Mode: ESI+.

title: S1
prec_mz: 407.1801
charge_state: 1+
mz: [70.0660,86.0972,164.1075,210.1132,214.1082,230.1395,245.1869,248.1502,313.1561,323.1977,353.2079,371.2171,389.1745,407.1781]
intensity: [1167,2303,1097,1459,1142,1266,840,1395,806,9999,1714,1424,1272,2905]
Best ion formula, uncertain: C20H27N2O7+. This ion alone may not settle the call. RT = 448 s.
Assigned peaks: 323.1977 C17H27N2O4+ loss of C3O3 | 313.1561 C18H21N2O3+ loss of C2H6O4 | 248.1502 C11H22NO5+ loss of C9H5NO2 | 230.1395 C11H20NO4+ loss of C9H7NO3 | 214.1082 C10H16NO4+ loss of C10H11NO3 | 210.1132 C11H16NO3+ loss of C9H11NO4 | 164.1075 C10H14NO+ | 86.0972 C5H12N+ | 70.0660 C4H8N+

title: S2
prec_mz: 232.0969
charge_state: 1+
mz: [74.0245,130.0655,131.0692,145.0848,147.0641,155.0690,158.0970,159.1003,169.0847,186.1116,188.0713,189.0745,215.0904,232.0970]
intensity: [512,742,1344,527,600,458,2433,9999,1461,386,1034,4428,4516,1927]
Best ion formula, uncertain: C13H14NO3+. This ion alone may not settle the call. Some main peaks are unassigned, so the spectrum may be mixed. RT = 449 s

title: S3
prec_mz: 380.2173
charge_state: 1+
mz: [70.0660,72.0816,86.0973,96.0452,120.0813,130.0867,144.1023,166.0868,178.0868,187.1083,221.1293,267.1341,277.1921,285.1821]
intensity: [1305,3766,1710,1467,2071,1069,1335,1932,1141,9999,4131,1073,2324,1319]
Small ions: 144.1023 C7H14NO2+, 130.0867 C6H12NO2+, 120.0813 C8H10N+, 96.0452 C5H6NO+, 86.0973 C5H12N+, 72.0816 C4H10N+, 70.0660 C4H8N+. Commonly read as 120.0813 (phenylalanine immonium), 86.0973 (leucine or isoleucine immonium), though other structures fit. Formula candidates: C19H30N3O5+ 0.41. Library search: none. RT = 474 s

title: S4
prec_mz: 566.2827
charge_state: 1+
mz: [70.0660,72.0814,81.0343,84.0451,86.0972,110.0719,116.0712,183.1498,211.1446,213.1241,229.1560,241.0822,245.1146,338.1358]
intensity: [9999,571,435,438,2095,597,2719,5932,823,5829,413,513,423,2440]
Small ions: 116.0712 C5H10NO2+, 110.0719 C5H8N3+, 86.0972 C5H12N+, 72.0814 C4H10N+, 70.0660 C4H8N+. Commonly read as 86.0972 (leucine or isoleucine immonium), 70.0660 (proline immonium), though other structures fit. No confident formula. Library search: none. RT = 475 s

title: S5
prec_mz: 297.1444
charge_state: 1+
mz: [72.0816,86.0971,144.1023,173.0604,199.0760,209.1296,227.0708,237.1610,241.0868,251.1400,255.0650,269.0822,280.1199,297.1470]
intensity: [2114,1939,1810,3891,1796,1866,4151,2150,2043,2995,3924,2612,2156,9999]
Best ion formula, uncertain: C14H21N2O5+. RT = 476 s.
Assigned peaks: 297.1470 precursor | 280.1199 C14H18NO5+ loss of NH3 | 251.1400 C13H19N2O3+ loss of CH2O2 | 209.1296 C11H17N2O2+ loss of C3H4O3 | 199.0760 C13H11O2+ loss of CH10N2O3 | 173.0604 C11H9O2+ loss of C3H12N2O3 | 144.1023 C7H14NO2+ loss of C7H7NO3 | 86.0971 C5H12N+ | 72.0816 C4H10N+

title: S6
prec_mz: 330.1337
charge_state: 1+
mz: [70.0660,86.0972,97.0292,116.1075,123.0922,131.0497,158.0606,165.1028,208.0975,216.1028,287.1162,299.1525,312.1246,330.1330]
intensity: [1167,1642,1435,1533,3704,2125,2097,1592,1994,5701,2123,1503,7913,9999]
C18H20NO5+; most likely C18H19NO5 as [M+H]+. No structure assigned. RT = 477 s.
Assigned peaks: 330.1330 precursor | 312.1246 C18H18NO4+ loss of H2O | 287.1162 C16H17NO4+• | 216.1028 C13H14NO2+ loss of C5H6O3 | 208.0975 C11H14NO3+ loss of C7H6O2 | 158.0606 C10H8NO+ loss of C8H12O4 | 131.0497 C9H7O+ loss of C9H13NO4 | 116.1075 C6H14NO+ | 97.0292 C5H5O2+ | 86.0972 C5H12N+ | 70.0660 C4H8N+
Chance of each structure for C18H19NO5 [M+H]+: O=C(O)C(Cc1ccccc1)NC(Cc1ccc(O)cc1)C(=O)O (16%) | something else (84%)

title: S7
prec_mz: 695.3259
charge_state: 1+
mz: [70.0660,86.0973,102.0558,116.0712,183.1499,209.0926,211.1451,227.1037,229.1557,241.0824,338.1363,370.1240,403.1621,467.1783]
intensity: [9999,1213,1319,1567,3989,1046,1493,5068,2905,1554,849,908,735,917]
Small ions: 116.0712 C5H10NO2+, 102.0558 C4H8NO2+, 86.0973 C5H12N+, 70.0660 C4H8N+. Commonly read as 70.0660 (proline immonium), though other structures fit. No confident formula. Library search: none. RT = 478 s

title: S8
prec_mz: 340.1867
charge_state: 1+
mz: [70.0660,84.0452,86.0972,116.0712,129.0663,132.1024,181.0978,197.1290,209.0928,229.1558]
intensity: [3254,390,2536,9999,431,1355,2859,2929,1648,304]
[M+H]+ of C16H25N3O5; a weak lead is CCC(C)C(NC(=O)C1CCC(=O)N1)C(=O)N1CCCC1C(=O)O or something close to it. RT = 480 s.
Assigned peaks: 209.0928 C10H13N2O3+ loss of C6H13NO2 | 197.1290 C10H17N2O2+ loss of C6H9NO3 | 181.0978 C9H13N2O2+ loss of C7H13NO3 | 132.1024 C6H14NO2+ | 129.0663 C5H9N2O2+ | 116.0712 C5H10NO2+ | 86.0972 C5H12N+ | 70.0660 C4H8N+
Chance of each structure for C16H25N3O5 [M+H]+: CCC(C)C(NC(=O)C1CCC(=O)N1)C(=O)N1CCCC1C(=O)O (58%) | CC(C)CC(NC(=O)C1CCC(=O)N1)C(=O)N1CCCC1C(=O)O (11%) | something else (31%)

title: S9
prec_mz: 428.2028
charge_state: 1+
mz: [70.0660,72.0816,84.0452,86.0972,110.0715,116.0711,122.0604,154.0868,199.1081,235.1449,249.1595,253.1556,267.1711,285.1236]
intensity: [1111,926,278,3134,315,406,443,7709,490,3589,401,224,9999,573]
Small ions: 154.0868 C8H12NO2+, 86.0972 C5H12N+, 72.0816 C4H10N+, 70.0660 C4H8N+. Commonly read as 86.0972 (leucine or isoleucine immonium), though other structures fit. Formula candidates: C19H30N3O8+ 0.45. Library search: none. RT = 481 s

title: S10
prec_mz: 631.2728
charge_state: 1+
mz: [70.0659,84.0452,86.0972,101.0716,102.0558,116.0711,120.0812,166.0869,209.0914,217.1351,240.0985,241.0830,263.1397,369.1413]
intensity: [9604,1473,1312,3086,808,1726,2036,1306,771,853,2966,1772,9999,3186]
Small ions: 120.0812 C8H10N+, 116.0711 C5H10NO2+, 102.0558 C4H8NO2+, 101.0716 C4H9N2O+, 86.0972 C5H12N+, 84.0452 C4H6NO+, 70.0659 C4H8N+. Commonly read as 120.0812 (phenylalanine immonium), 70.0659 (proline immonium), though other structures fit. No confident formula. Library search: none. RT = 481 s

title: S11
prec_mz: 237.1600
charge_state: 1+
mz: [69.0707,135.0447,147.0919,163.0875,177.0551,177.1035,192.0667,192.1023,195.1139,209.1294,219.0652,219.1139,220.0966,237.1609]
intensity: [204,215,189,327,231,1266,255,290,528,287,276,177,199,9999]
Best ion formula, uncertain: C13H21N2O2+. RT = 481 s.
Assigned peaks: 237.1609 precursor | 209.1294 C11H17N2O2+ loss of C2H4 | 195.1139 C10H15N2O2+ loss of C3H6 | 192.1023 C11H14NO2+ loss of C2H7N | 177.1035 C10H13N2O+ loss of C3H8O | 163.0875 C9H11N2O+ loss of C4H10O | 147.0919 C9H11N2+ loss of C4H10O2 | 135.0447 C8H7O2+ loss of C5H14N2 | 69.0707 C5H9+ loss of C8H12N2O2

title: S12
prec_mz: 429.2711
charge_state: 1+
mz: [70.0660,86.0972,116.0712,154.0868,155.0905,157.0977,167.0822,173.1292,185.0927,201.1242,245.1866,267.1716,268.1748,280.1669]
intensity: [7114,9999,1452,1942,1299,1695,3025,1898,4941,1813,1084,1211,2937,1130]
C20H37N4O6+; most likely C20H36N4O6 as [M+H]+. No structure assigned. RT = 481 s.
Assigned peaks: 280.1669 C14H22N3O3+ loss of C6H15NO3 | 267.1716 C14H23N2O3+ loss of C6H14N2O3 | 245.1866 C12H25N2O3+ loss of C8H12N2O3 | 201.1242 C9H17N2O3+ | 185.0927 C8H13N2O3+ | 173.1292 C8H17N2O2+ | 167.0822 C8H11N2O2+ | 157.0977 C7H13N2O2+ | 154.0868 C8H12NO2+ | 116.0712 C5H10NO2+ | 86.0972 C5H12N+ | 70.0660 C4H8N+

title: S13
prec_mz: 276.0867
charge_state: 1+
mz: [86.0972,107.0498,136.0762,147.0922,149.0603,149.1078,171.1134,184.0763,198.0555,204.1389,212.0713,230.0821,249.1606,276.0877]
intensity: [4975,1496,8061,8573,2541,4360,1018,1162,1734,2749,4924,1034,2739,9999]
Best ion formula, uncertain: C14H14NO5+. RT = 482 s

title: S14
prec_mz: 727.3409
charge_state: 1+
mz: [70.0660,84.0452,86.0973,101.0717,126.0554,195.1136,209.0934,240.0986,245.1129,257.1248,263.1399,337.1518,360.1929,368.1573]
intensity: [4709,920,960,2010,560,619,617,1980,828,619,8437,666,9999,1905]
Small ions: 126.0554 C6H8NO2+, 101.0717 C4H9N2O+, 86.0973 C5H12N+, 84.0452 C4H6NO+, 70.0660 C4H8N+. Commonly read as 70.0660 (proline immonium), though other structures fit. No confident formula. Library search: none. RT = 482 s

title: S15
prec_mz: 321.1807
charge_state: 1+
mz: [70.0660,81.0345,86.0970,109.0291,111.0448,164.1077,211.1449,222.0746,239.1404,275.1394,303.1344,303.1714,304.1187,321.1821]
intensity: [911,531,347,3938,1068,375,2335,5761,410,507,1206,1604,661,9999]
C17H25N2O4+; most likely C17H24N2O4 as [M+H]+. No structure assigned. RT = 483 s.
Assigned peaks: 321.1821 precursor | 303.1714 C17H23N2O3+ loss of H2O | 275.1394 C15H19N2O3+ loss of C2H6O | 239.1404 C12H19N2O3+ loss of C5H6O | 211.1449 C11H19N2O2+ loss of C6H6O2 | 164.1077 C10H14NO+ loss of C7H11NO3 | 111.0448 C6H7O2+ | 109.0291 C6H5O2+ | 86.0970 C5H12N+ | 81.0345 C5H5O+ | 70.0660 C4H8N+

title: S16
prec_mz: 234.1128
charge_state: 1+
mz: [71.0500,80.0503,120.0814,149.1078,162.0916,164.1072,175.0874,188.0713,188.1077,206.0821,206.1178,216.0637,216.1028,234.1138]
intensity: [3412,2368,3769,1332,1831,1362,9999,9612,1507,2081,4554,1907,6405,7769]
C13H16NO3+; most likely C13H15NO3 as [M+H]+. No structure assigned. RT = 483 s.
Assigned peaks: 234.1138 precursor | 216.1028 C13H14NO2+ loss of H2O | 206.1178 C12H16NO2+ loss of CO | 206.0821 C11H12NO3+ loss of C2H4 | 188.1077 C12H14NO+ loss of CH2O2 | 188.0713 C11H10NO2+ loss of C2H6O | 164.1072 C10H14NO+ loss of C3H2O2 | 162.0916 C10H12NO+ loss of C3H4O2 | 120.0814 C8H10N+ loss of C5H6O3 | 80.0503 C5H6N+ loss of C8H10O3 | 71.0500 C4H7O+ loss of C9H9NO2

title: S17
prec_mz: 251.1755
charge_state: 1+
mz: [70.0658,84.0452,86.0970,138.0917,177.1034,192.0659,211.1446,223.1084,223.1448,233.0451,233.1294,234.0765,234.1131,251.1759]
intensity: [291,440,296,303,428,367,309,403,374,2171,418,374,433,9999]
Best ion formula, uncertain: C14H23N2O2+. A better scan would help confirm this. RT = 483 s

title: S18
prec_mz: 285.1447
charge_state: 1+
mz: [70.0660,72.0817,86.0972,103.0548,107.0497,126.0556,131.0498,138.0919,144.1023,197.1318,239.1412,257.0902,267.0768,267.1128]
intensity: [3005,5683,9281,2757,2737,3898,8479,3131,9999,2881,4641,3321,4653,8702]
C13H21N2O5+; most likely C13H20N2O5 as [M+H]+. No structure assigned. Class: Carboxylic acids and derivatives. RT = 485 s.
Assigned peaks: 144.1023 C7H14NO2+ loss of C6H7NO3 | 138.0919 C8H12NO+ loss of C5H9NO4 | 131.0498 C9H7O+ loss of C4H14N2O4 | 126.0556 C6H8NO2+ loss of C7H13NO3 | 107.0497 C7H7O+ loss of C6H14N2O4 | 103.0548 C8H7+ loss of C5H14N2O5 | 86.0972 C5H12N+ loss of C8H9NO5 | 72.0817 C4H10N+ | 70.0660 C4H8N+

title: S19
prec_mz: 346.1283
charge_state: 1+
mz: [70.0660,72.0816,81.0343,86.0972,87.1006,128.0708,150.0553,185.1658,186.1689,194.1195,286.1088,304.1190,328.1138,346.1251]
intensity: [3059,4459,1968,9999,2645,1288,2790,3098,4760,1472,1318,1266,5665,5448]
Best ion formula, uncertain: C18H20NO6+. RT = 485 s.
Assigned peaks: 304.1190 C16H18NO5+ loss of C2H2O | 286.1088 C16H16NO4+ loss of C2H4O2 | 150.0553 C8H8NO2+ loss of C10H12O4 | 128.0708 C6H10NO2+ | 86.0972 C5H12N+ | 81.0343 C5H5O+ | 72.0816 C4H10N+ | 70.0660 C4H8N+

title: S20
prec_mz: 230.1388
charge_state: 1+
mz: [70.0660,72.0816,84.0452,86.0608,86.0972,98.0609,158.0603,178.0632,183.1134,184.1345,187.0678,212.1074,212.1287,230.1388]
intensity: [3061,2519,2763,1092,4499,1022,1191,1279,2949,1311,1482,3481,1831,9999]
C11H20NO4+; most likely C11H19NO4 as [M+H]+. No structure assigned. RT = 486 s.
Assigned peaks: 230.1388 precursor | 212.1287 C11H18NO3+ loss of H2O | 184.1345 C10H18NO2+ loss of CH2O2 | 98.0609 C5H8NO+ loss of C6H12O3 | 86.0972 C5H12N+ loss of C6H8O4 | 86.0608 C4H8NO+ loss of C7H12O3 | 84.0452 C4H6NO+ loss of C7H14O3 | 72.0816 C4H10N+ loss of C7H10O4 | 70.0660 C4H8N+ loss of C7H12O4

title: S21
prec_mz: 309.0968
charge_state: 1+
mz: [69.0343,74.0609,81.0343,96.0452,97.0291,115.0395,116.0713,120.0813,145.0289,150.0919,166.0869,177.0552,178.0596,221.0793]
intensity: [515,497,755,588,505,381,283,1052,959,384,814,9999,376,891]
Mass differences fit C5H8O4 to 177.0552. Small ions: 120.0813 C8H10N+, 97.0291 C5H5O2+, 96.0452 C5H6NO+, 81.0343 C5H5O+, 69.0343 C4H5O+. No confident formula. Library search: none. RT = 486 s

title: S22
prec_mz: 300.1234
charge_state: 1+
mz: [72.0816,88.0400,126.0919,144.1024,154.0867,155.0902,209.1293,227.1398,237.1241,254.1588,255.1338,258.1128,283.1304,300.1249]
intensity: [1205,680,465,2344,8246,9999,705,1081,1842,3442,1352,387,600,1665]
Small ions: 154.0867 C8H12NO2+, 144.1024 C7H14NO2+, 88.0400 C3H6NO2+, 72.0816 C4H10N+. No confident formula. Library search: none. RT = 486 s

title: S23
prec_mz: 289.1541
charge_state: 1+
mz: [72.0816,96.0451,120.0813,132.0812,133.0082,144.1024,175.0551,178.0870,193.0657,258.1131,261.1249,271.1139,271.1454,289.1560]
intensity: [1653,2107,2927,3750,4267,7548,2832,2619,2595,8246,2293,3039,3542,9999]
Best ion formula, uncertain: C16H21N2O3+. RT = 487 s.
Assigned peaks: 289.1560 precursor | 271.1454 C16H19N2O2+ loss of H2O | 261.1249 C14H17N2O3+ loss of C2H4 | 258.1131 C15H16NO3+ loss of CH5N | 193.0657 C14H9O+ loss of C2H12N2O2 | 178.0870 C10H12NO2+ loss of C6H9NO | 144.1024 C7H14NO2+ loss of C9H7NO | 132.0812 C9H10N+ loss of C7H11NO3 | 120.0813 C8H10N+ loss of C8H11NO3 | 96.0451 C5H6NO+ loss of C11H15NO2 | 72.0816 C4H10N+

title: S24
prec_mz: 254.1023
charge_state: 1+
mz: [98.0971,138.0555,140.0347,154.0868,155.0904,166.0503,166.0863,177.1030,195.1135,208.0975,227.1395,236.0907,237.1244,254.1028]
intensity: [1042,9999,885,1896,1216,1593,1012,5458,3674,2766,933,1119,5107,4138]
C12H16NO5+; most likely C12H15NO5 as [M+H]+. No structure assigned. RT = 488 s.
Assigned peaks: 254.1028 precursor | 208.0975 C11H14NO3+ loss of CH2O2 | 166.0863 C9H12NO2+ loss of C3H4O3 | 166.0503 C8H8NO3+ loss of C4H8O2 | 154.0868 C8H12NO2+ loss of C4H4O3 | 140.0347 C6H6NO3+ loss of C6H10O2 | 138.0555 C7H8NO2+ loss of C5H8O3 | 98.0971 C6H12N+ loss of C6H4O5

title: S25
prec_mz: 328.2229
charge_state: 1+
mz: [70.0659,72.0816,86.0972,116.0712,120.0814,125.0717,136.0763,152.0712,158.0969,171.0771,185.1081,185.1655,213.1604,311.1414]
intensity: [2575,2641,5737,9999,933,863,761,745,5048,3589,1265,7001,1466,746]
[M+H]+ of C16H29N3O4; a weak lead is Val-Ile-Pro, CCC(C)C(NC(=O)C(N)C(C)C)C(=O)N1CCCC1C(=O)O or something close to it. Class: Carboxylic acids and derivatives. RT = 488 s.
Assigned peaks: 213.1604 C11H21N2O2+ loss of C5H9NO2 | 185.1655 C10H21N2O+ loss of C6H9NO3 | 171.0771 C7H11N2O3+ loss of C9H19NO | 158.0969 C11H12N+ loss of C5H18N2O4 | 152.0712 C8H10NO2+ loss of C8H20N2O2 | 136.0763 C8H10NO+ loss of C8H20N2O3 | 125.0717 C6H9N2O+ | 120.0814 C8H10N+ | 116.0712 C5H10NO2+ | 86.0972 C5H12N+ | 72.0816 C4H10N+ | 70.0659 C4H8N+

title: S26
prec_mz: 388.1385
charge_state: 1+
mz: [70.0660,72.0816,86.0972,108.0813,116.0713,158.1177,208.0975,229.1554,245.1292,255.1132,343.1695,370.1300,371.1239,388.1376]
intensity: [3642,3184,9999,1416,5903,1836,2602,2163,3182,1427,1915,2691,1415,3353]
Mass differences fit H2O to 370.1300. Small ions: 116.0713 C5H10NO2+, 108.0813 C7H10N+, 86.0972 C5H12N+, 72.0816 C4H10N+, 70.0660 C4H8N+. Commonly read as 86.0972 (leucine or isoleucine immonium), 70.0660 (proline immonium), though other structures fit. No confident formula. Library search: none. RT = 490 s

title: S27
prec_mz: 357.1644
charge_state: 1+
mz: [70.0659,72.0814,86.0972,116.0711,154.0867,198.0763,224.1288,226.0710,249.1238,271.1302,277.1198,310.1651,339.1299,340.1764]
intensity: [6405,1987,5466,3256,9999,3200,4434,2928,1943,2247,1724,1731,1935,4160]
Best ion formula, uncertain: C16H25N2O7+. A better scan would help confirm this. RT = 490 s.
Assigned peaks: 277.1198 C14H17N2O4+ loss of C2H8O3 | 271.1302 C12H19N2O5+ loss of C4H6O2 | 249.1238 C13H17N2O3+ loss of C3H8O4 | 224.1288 C12H18NO3+ loss of C4H7NO4 | 198.0763 C9H12NO4+ loss of C7H13NO3 | 154.0867 C8H12NO2+ | 116.0711 C5H10NO2+ | 86.0972 C5H12N+ | 72.0814 C4H10N+ | 70.0659 C4H8N+

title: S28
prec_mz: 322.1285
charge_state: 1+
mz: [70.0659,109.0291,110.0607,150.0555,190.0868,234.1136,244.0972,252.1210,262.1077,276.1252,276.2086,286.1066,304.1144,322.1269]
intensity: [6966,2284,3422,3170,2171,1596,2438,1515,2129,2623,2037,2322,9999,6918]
C16H20NO6+; most likely C16H19NO6 as [M+H]+. No structure assigned. RT = 491 s.
Assigned peaks: 322.1269 precursor | 276.1252 C15H18NO4+ loss of CH2O2 | 262.1077 C14H16NO4+ loss of C2H4O2 | 244.0972 C14H14NO3+ loss of C2H6O3 | 234.1136 C13H16NO3+ loss of C3H4O3 | 190.0868 C11H12NO2+ loss of C5H8O4 | 150.0555 C8H8NO2+ loss of C8H12O4 | 110.0607 C6H8NO+ | 109.0291 C6H5O2+ | 70.0659 C4H8N+

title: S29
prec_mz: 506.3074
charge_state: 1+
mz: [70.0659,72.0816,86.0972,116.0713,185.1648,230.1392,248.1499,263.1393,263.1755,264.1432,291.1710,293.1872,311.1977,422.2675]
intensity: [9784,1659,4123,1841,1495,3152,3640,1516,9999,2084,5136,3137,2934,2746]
Small ions: 116.0713 C5H10NO2+, 86.0972 C5H12N+, 72.0816 C4H10N+, 70.0659 C4H8N+. Commonly read as 86.0972 (leucine or isoleucine immonium), 70.0659 (proline immonium), though other structures fit. No confident formula. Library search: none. RT = 491 s

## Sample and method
Source given for the study: cereal vinegar sediment (food)
Acquired on: Q Exactive HF-X
Preparation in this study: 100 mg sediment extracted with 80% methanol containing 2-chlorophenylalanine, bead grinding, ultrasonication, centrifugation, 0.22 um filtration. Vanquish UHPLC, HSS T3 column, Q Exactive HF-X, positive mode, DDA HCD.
Material: cereal vinegar sediment
Extract: 80% methanol
Method: positive mode, HSS T3, Q Exactive HF-X
Title: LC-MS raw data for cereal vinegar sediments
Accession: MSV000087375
